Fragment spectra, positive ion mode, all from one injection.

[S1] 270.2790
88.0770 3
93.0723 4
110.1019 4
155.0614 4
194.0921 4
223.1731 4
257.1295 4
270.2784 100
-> Best ion formula, uncertain: C17H36NO+. A better scan would help confirm this. RT = 491 s

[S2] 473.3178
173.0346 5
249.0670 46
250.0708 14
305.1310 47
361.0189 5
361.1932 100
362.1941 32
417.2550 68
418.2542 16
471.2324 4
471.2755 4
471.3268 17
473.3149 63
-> Losses from the precursor: C4H8 to 417.2550. Candidate ion formulas, none certain: C29H46O3P+ (score 0.22, explains 44%). RT = 502 s

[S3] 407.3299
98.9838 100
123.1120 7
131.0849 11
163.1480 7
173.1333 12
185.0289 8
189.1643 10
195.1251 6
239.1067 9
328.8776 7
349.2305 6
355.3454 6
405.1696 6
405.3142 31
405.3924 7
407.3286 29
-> Best ion formula, uncertain: C22H48O4P+. A better scan would help confirm this. RT = 505 s.
Peak assignments: m/z 407.3286 C22H48O4P+ (precursor) | m/z 189.1643 C14H21+ | m/z 173.1333 C13H17+ | m/z 163.1480 C12H19+ | m/z 131.0849 C10H11+ | m/z 98.9838 H4O4P+

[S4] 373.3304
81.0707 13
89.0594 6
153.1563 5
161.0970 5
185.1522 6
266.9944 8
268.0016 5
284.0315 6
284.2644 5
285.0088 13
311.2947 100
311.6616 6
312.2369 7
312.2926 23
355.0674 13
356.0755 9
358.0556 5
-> Ion C22H45O4+, likely [M+H]+ of C22H44O4; structure open. RT = 492 s.
Peak assignments: m/z 311.2947 C20H39O2+ (C2H6O2 lost) | m/z 81.0707 C6H9+
Possible structures for C22H44O4 [M+H]+ (probability): 0.44 2-(2-hydroxyethoxy)ethyl octadecanoate, CCCCCCCCCCCCCCCCCC(=O)OCCOCCO | 0.08 2-(2-hydroxyethoxy)ethyl 16-methylheptadecanoate, CC(C)CCCCCCCCCCCCCCC(=O)OCCOCCO | 0.04 2-(2-hydroxyethoxy)ethyl 2-octyldecanoate, CCCCCCCCC(CCCCCCCC)C(=O)OCCOCCO | 0.44 none of these

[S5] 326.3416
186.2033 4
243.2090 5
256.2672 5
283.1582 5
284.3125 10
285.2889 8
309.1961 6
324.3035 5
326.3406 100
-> Best ion formula, uncertain: C21H44NO+. A better scan would help confirm this. RT = 505 s

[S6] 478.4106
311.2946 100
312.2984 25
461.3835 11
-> Composition C26H56NO6+; not identified further. Some main peaks are unassigned, so the spectrum may be mixed. RT = 488 s

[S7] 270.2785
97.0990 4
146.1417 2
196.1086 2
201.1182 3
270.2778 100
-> Composition C17H36NO+; not identified further. A better scan would help confirm this. RT = 486 s

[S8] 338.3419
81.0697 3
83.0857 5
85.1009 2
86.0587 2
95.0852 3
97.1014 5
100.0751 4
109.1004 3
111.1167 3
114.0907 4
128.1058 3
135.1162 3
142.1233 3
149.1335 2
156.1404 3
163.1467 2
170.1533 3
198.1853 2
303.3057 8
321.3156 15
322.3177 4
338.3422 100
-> Tentatively the lipid FA 22:1 amide (C22H43NO, [M+H]+). RT = 501 s.
Peak assignments: m/z 338.3422 C22H44NO+ (precursor) | m/z 321.3156 C22H41O+ (NH3 lost) | m/z 303.3057 C22H39+ (H2O + NH3 lost) | m/z 198.1853 C12H24NO+ (C10H20 lost) | m/z 170.1533 C10H20NO+ (C12H24 lost) | m/z 149.1335 C11H17+ (C11H27NO lost) | m/z 142.1233 C8H16NO+ (C14H28 lost) | m/z 135.1162 C10H15+ | m/z 114.0907 C6H12NO+ | m/z 111.1167 C8H15+ | m/z 109.1004 C8H13+ | m/z 100.0751 C5H10NO+ | m/z 97.1014 C7H13+ | m/z 95.0852 C7H11+ | m/z 85.1009 C6H13+ | m/z 83.0857 C6H11+ | m/z 81.0697 C6H9+

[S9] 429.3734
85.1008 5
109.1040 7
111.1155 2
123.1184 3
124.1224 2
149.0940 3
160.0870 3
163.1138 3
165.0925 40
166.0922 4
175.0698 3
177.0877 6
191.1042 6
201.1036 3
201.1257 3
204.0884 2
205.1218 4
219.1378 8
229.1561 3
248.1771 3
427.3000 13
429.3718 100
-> Best ion formula, uncertain: C29H49O2+. RT = 496 s

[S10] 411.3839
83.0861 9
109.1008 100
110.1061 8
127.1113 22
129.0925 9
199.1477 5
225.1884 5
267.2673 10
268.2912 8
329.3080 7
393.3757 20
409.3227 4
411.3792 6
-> Ion C26H51O3+, likely [M+H]+ of C26H50O3; structure open. A better scan would help confirm this. RT = 502 s.
Peak assignments: m/z 411.3792 C26H51O3+ (precursor) | m/z 127.1113 C8H15O+ | m/z 109.1008 C8H13+ | m/z 83.0861 C6H11+

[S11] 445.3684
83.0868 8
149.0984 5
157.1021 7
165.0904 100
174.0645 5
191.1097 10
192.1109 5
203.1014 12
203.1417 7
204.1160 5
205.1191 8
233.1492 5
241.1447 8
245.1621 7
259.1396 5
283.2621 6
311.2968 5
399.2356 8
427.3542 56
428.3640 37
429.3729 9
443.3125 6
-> Composition C29H49O3+; not identified further. A better scan would help confirm this. RT = 485 s.
Peak assignments: m/z 428.3640 C29H48O2+• | m/z 165.0904 C10H13O2+ | m/z 157.1021 C12H13+

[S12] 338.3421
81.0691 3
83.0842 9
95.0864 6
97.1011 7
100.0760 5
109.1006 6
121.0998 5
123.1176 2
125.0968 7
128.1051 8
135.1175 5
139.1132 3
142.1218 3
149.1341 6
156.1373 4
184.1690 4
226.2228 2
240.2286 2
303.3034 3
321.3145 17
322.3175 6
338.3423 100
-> Tentatively the lipid FA 22:1 amide (C22H43NO, [M+H]+). A better scan would help confirm this. RT = 500 s.
Peak assignments: m/z 338.3423 C22H44NO+ (precursor) | m/z 321.3145 C22H41O+ (NH3 lost) | m/z 184.1690 C11H22NO+ (C11H22 lost) | m/z 142.1218 C8H16NO+ (C14H28 lost) | m/z 135.1175 C10H15+ | m/z 125.0968 C8H13O+ | m/z 123.1176 C9H15+ | m/z 109.1006 C8H13+ | m/z 100.0760 C5H10NO+ | m/z 97.1011 C7H13+ | m/z 95.0864 C7H11+ | m/z 81.0691 C6H9+

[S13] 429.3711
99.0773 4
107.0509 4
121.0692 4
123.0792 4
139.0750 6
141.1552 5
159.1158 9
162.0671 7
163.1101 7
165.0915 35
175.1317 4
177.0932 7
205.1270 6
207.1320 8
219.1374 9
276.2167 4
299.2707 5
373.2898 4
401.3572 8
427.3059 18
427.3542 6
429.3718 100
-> Composition C29H49O2+; not identified further. A better scan would help confirm this. RT = 494 s

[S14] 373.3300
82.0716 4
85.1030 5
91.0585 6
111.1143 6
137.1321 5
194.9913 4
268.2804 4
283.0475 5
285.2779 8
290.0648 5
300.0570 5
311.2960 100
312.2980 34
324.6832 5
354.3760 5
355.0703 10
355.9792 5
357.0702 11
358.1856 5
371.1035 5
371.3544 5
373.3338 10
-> Composition C22H45O4+; not identified further. A better scan would help confirm this. RT = 491 s

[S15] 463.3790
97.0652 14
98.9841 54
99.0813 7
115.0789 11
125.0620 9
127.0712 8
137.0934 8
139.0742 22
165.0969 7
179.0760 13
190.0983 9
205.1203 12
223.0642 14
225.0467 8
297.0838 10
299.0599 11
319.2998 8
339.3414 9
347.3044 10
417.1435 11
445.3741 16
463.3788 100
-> Best ion formula, uncertain: C29H51O4+. A better scan would help confirm this. RT = 507 s

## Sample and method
Organism or sample type: Homo sapiens
Instrument: maXis
Study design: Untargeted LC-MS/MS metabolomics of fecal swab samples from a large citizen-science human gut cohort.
Material: feces
Extract: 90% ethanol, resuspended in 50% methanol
Clinical group: unhealthy (not otherwise specified)
Title: AmericanGut3K dataset
MassIVE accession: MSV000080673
